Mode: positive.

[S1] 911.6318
467.310   100 = C28H44NaO4+
468.313   29
466.302   12
469.315   4
Assignment: Best ion formula, uncertain: C56H88NaO8+. Confidence 0.64. RT = 7.3 min

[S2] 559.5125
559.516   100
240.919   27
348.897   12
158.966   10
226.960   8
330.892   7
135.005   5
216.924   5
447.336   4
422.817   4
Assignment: Composition C34H68N2NaO2+; not identified further. This ion alone may not settle the call. RT = 10.1 min

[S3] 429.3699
165.092   100 = C10H13O2+
137.101   17
166.094   16
226.952   10
205.118   9
138.099   8
291.134   5
119.090   5
163.079   5
167.103   5
Assignment: Ion C29H49O2+, likely [M+H]+ of C29H48O2; structure open. Class: Prenol lipids. A better scan would help confirm this. Confidence 0.72. RT = 9.3 min.
Possible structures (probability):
  0.11 Cc1c(C)c2c(c(C)c1O)CCC(C)(C=CCC(C)CCCC(C)CCCC(C)C)O2 as [M+H]+
  0.06 Cc1c(C)c2c(c(C)c1O)CCC(C)(CCCC(C)CCCC(C)CCCC(C)(C)O)O2 as [M+H-H2O]+
  0.03 13-hydroxy-alpha-tocopherol, Cc1c(C)c2c(c(C)c1O)CCC(C)(CCCC(C)CCCC(C)CCCC(C)CO)O2 as [M+H-H2O]+
  0.80 not listed

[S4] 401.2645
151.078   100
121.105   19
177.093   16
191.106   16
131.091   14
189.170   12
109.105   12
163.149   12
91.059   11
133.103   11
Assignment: Composition C25H37O4+; not identified further. A better scan would help confirm this. Much of the strong signal is not assigned to this ion. RT = 7.3 min

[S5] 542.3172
146.984   100 = C4H4O4P+
337.275   37 = C21H37O3+
483.247   28 = C23H41NaO7P+
184.073   22
161.133   15 = C12H17+
357.275   15 = C22H38NaO2+
105.075   13
109.108   12
359.244   12
149.134   12 = C11H17+
Assignment: A weak lead: LPC 18:2, C26H50NO7P, [M+Na]+. Confidence 0.64. RT = 6.3 min

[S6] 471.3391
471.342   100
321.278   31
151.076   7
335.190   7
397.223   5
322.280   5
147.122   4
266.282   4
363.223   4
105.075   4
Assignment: Best ion formula, uncertain: C28H48NaO4+. A better scan would help confirm this. RT = 8.0 min

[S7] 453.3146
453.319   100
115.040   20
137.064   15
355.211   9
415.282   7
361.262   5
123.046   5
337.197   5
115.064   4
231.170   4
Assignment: Best ion formula, uncertain: C24H46NaO6+. A better scan would help confirm this. RT = 6.9 min

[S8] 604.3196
214.048   100 = C5H13NO6P+
604.323   25 = precursor
413.264   7
215.046   6 = C9H12O4P+
602.263   5
174.054   4 = C10H8NO2+
486.269   4
355.259   3
Assignment: Best ion formula, uncertain: C29H51NO10P+. Confidence 0.55. RT = 6.1 min

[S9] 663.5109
377.267   100 = C21H38NaO4+
309.244   19 = C19H33O3+
378.270   17
310.243   9
379.268   9 = C19H39O7+
542.244   6
309.125   5
235.096   4
143.115   4
382.204   4
Assignment: Best ion formula, uncertain: C38H72NaO7+. Confidence 0.51. RT = 7.9 min

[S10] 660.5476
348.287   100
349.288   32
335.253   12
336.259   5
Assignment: Best ion formula, uncertain: C41H74NO5+. RT = 7.9 min

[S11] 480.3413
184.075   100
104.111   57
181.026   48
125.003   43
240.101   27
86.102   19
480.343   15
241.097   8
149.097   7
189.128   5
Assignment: Ion C24H51NO6P+, likely [M+H]+ of C24H50NO6P; structure open. RT = 6.8 min

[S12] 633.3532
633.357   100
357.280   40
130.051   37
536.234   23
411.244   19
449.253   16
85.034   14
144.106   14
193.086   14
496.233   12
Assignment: Best ion formula, uncertain: C33H54NaO10+. A better scan would help confirm this. RT = 6.2 min

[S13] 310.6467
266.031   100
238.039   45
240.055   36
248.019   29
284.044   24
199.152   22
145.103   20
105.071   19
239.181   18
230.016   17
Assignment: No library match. No formula scored well. Fragments with one fitting formula: 105.071 C8H9+. RT = 6.3 min

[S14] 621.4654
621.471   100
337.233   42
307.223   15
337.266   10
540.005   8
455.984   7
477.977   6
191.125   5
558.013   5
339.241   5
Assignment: Best ion formula, uncertain: C35H66NaO7+. RT = 8.5 min

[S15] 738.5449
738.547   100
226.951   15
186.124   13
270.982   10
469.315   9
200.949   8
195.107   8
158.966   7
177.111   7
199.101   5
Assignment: Composition C40H77NNaO9+; not identified further. This ion alone may not settle the call. RT = 10.3 min

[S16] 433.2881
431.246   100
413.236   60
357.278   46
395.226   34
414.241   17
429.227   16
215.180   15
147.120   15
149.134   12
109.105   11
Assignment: Best ion formula, uncertain: C24H42NaO5+. This ion alone may not settle the call. Much of the strong signal is not assigned to this ion. RT = 6.3 min

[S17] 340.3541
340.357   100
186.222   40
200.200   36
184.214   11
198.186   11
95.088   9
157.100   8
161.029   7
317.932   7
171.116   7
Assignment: Best ion formula, uncertain: C22H46NO+. RT = 6.5 min

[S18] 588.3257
214.047   100 = C10H9NNaO3+
299.139   18 = C20H20NaO+
588.323   18
215.048   9
180.103   9 = C10H14NO2+
397.267   4
300.148   4
303.180   3
Assignment: Ion C34H47NNaO6+, likely [M+Na]+ of C34H47NO6; structure open. This ion alone may not settle the call. Confidence 0.84. RT = 7.1 min

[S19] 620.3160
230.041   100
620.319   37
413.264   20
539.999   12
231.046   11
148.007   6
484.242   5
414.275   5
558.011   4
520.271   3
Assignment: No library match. Tentative formulas, best first: C29H51NO11P+, score 0.10. RT = 6.0 min

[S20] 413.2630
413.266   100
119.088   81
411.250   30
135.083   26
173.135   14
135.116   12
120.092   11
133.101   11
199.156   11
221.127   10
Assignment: Best ion formula, uncertain: C24H38NaO4+. RT = 6.0 min

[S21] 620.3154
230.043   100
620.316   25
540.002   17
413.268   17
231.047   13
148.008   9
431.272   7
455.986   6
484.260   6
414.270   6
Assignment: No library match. Tentative formulas, best first: C29H51NO11P+, score 0.10. RT = 6.1 min

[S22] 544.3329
485.261   100 = C23H43NaO7P+
104.111   50
146.983   34 = C4H4O4P+
339.286   32 = C19H40NaO3+
486.266   22
340.289   7
544.333   6 = precursor
487.260   4
105.116   4
441.229   4
Assignment: Ion C26H52NNaO7P+, likely [M+Na]+ of C26H52NO7P; structure open. Class: Glycerophospholipids. Confidence 0.95. RT = 6.8 min

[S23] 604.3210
214.048   100 = C10H9NNaO3+
604.323   39 = precursor
413.264   28 = C24H38NaO4+
215.053   15
414.265   7
431.272   5
601.358   3
Assignment: Best ion formula, uncertain: C34H47NNaO7+. Confidence 0.64. RT = 6.3 min.
Possible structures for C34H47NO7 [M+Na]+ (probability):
  0.23 CC(CCC(=O)O)C1CCC2C3C(O)CC4CC(OC(=O)CC5C(=O)Nc6ccccc65)CCC4(C)C3CC(O)C12C (in silico)
  0.77 not listed

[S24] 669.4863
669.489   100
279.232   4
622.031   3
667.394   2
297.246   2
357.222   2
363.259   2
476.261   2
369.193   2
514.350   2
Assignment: Best ion formula, uncertain: C36H70NaO9+. This ion alone may not settle the call. RT = 6.1 min

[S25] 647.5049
279.231   100 = C18H31O2+
297.240   26
280.234   20
261.221   18 = C18H29O+
298.247   7
123.121   5
209.154   5 = C13H21O2+
243.207   5
147.119   5
151.150   4
Assignment: Best ion formula, uncertain: C36H71O9+. Confidence 0.57. RT = 6.1 min

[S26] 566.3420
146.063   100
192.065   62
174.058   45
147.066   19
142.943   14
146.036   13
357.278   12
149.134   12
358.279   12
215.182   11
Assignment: Best ion formula, uncertain: C34H48NO6+. A better scan would help confirm this. Much of the strong signal is not assigned to this ion. RT = 7.1 min

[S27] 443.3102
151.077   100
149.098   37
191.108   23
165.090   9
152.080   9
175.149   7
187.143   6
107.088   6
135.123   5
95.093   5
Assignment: Best ion formula, uncertain: C28H43O4+. A better scan would help confirm this. Much of the strong signal is not assigned to this ion. RT = 8.1 min

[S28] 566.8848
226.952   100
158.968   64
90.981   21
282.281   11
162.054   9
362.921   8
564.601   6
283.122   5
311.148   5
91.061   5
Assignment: Reads as inorganic or metal-containing ion. Confidence 0.80. RT = 10.4 min

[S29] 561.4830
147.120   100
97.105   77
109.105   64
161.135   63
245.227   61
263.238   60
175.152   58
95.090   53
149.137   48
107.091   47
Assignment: Composition C36H65O4+; not identified further. A better scan would help confirm this. Much of the strong signal is not assigned to this ion. RT = 8.4 min

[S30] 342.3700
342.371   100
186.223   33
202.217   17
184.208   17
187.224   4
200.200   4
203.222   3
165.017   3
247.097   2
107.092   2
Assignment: Best ion formula, uncertain: C22H48NO+. A better scan would help confirm this. RT = 6.3 min

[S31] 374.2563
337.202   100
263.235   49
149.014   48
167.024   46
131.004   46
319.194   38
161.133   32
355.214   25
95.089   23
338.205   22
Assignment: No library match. No formula scored well. Fragments with one fitting formula: 161.133 C12H17+. RT = 7.8 min

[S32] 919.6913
471.342   100 = C28H48NaO4+
472.347   38
470.335   35 = C28H47NaO4+•
117.096   4
473.349   3
279.206   3
Assignment: Best ion formula, uncertain: C56H96NaO8+. Confidence 0.79. RT = 8.0 min

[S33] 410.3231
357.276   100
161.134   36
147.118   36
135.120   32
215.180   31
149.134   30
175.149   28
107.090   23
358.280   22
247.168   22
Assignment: Composition C24H44NO4+; not identified further. A better scan would help confirm this. Much of the strong signal is not assigned to this ion. RT = 6.2 min

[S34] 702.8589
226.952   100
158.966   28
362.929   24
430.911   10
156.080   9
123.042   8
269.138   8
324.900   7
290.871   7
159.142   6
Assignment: Likely salt cluster ion: C7H14O21P2Na9+. A better scan would help confirm this. Confidence 0.77. RT = 10.7 min

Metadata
Sample origin: Mus musculus
MS platform: maXis 4G
Time: time point 2
Treatment: phenylalanocholic, leucocholic and tyrosocholic acid gavage
Extract: methanol-water (7:3)
Material: feces
Study: Bile acids gavage experiment
